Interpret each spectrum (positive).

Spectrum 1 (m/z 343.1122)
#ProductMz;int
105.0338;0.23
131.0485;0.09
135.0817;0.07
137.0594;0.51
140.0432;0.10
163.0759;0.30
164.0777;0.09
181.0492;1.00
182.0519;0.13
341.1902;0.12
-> Candidate ion formulas, none certain: C12H20N2NaO8+, score 0.12; C14H19N2O8+, score 0.10. RT = 8.7 min

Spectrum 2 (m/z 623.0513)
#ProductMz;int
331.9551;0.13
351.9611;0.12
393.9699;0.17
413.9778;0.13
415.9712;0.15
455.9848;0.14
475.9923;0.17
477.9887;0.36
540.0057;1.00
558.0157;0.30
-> Candidate ion formulas, none certain: C17H25N2O19P2+, score 0.17. RT = 14.5 min

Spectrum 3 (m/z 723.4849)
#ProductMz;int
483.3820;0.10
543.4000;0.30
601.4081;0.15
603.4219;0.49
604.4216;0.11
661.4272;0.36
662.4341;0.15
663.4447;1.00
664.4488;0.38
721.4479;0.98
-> Best ion formula, uncertain: C39H73NaO8P+. Another ion of the same compound would help confirm this. RT = 12.0 min

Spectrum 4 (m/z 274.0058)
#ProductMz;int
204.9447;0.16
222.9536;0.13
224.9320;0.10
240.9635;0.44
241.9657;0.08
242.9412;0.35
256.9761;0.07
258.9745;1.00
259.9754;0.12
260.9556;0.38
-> Likely inorganic or metal-containing ion. Estimated probability 0.80. RT = 7.9 min

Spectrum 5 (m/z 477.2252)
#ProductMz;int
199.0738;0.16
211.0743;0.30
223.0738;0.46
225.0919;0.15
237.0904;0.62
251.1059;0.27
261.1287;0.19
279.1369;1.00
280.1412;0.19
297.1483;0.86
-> Candidate ion formulas, none certain: C22H38O9P+, score 0.21. RT = 9.0 min

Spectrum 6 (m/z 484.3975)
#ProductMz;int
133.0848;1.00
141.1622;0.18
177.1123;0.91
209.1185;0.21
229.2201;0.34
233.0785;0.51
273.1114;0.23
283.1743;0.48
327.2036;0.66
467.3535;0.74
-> Small ions: 141.1622 C10H21+. RT = 11.0 min

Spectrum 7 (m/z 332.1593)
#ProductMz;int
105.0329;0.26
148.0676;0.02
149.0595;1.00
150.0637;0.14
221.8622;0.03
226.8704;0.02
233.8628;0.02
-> Candidate ion formulas, none certain: C17H22N3O4+, score 0.17. RT = 6.8 min

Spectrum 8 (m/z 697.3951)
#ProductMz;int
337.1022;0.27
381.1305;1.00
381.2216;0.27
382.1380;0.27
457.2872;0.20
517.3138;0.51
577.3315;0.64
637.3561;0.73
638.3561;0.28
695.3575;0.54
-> Unknown. RT = 10.9 min

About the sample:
Source given for the study: Colostethus panamansis
Acquired on: maXis
Study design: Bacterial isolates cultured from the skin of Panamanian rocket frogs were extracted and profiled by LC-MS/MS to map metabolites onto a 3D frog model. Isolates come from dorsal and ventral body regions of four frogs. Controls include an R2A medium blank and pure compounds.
Medium: R2A broth
Extract: ethyl acetate
Setting: ventral skin
Dataset: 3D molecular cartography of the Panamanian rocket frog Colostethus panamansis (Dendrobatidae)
